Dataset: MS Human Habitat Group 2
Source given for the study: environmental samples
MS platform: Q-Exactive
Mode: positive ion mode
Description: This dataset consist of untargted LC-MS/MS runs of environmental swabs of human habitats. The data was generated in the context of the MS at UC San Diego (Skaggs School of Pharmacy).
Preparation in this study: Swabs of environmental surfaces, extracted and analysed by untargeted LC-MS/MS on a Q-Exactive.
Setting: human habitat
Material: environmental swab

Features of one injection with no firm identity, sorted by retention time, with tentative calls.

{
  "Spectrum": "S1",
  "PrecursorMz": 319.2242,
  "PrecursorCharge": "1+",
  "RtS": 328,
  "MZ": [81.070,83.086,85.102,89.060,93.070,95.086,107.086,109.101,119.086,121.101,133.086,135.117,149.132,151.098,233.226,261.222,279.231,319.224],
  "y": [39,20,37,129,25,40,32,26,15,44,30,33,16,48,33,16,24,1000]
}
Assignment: Best ion formula, uncertain: C18H32NaO3+.
Annotated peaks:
  81.070 C6H9+
  83.086 C6H11+
  85.102 C6H13+
  93.070 C7H9+
  95.086 C7H11+
  107.086 C8H11+
  109.101 C8H13+
  119.086 C9H11+
  135.117 C10H15+
  149.132 C11H17+
  233.226 C17H29+ (loss of CH3NaO3)
  261.222 C18H29O+ (loss of H3NaO2)
  319.224 C18H32NaO3+ precursor

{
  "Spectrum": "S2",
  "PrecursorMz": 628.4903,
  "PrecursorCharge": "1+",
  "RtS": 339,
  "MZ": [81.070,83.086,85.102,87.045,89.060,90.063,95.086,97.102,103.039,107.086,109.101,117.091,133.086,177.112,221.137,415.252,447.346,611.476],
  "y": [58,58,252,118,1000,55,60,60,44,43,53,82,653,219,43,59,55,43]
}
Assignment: By mass alone: 133.086 C6H13O3+, 117.091 C6H13O2+, 109.101 C8H13+, 97.102 C7H13+, 95.086 C7H11+, 89.060 C4H9O2+, 87.045 C4H7O2+, 85.102 C6H13+, 83.086 C6H11+, 81.070 C6H9+. Commonly read as 133.086 (polyethylene glycol unit), 89.060 (polyethylene glycol unit), though other structures fit.

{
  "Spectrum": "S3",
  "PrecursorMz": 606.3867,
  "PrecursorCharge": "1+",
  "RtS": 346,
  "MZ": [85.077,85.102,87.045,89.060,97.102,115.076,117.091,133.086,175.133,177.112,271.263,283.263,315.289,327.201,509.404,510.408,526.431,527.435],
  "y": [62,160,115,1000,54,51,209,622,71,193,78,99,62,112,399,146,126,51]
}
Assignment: Ion C27H60NO11S+, likely [M+NH4]+ of C27H56O11S; structure open.
Annotated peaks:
  85.102 C6H13+
  87.045 C4H7O2+
  89.060 C4H9O2+
  97.102 C7H13+
  115.076 C6H11O2+
  117.091 C6H13O2+
  133.086 C6H13O3+
  175.133 C9H19O3+
  177.112 C8H17O4+
  271.263 C17H35O2+
  283.263 C18H35O2+
  315.289 C19H39O3+
  327.201 C14H31O8+
  509.404 C27H57O8+ (loss of H3NO3S)
Possible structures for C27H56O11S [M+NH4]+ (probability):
  47% CCCCCCCCCCCCCOCCOCCOCCOCCOCCOCCOCCOS(=O)(=O)O
  53% something else

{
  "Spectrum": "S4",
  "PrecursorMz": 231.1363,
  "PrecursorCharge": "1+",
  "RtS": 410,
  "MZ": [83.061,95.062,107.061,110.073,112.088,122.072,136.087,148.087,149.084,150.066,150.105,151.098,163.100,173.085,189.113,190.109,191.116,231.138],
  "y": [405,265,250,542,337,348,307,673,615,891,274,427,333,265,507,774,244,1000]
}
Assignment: By mass alone: 148.087 C8H10N3+, 136.087 C7H10N3+, 122.072 C6H8N3+, 83.061 C4H7N2+.

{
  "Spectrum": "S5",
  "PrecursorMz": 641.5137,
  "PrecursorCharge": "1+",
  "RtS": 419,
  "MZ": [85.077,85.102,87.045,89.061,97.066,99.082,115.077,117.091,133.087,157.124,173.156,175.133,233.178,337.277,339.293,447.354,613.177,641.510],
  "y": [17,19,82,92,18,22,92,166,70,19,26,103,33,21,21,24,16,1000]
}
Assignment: Ion formula C39H70NaO5+; adduct and structure open. This ion alone may not settle the call.
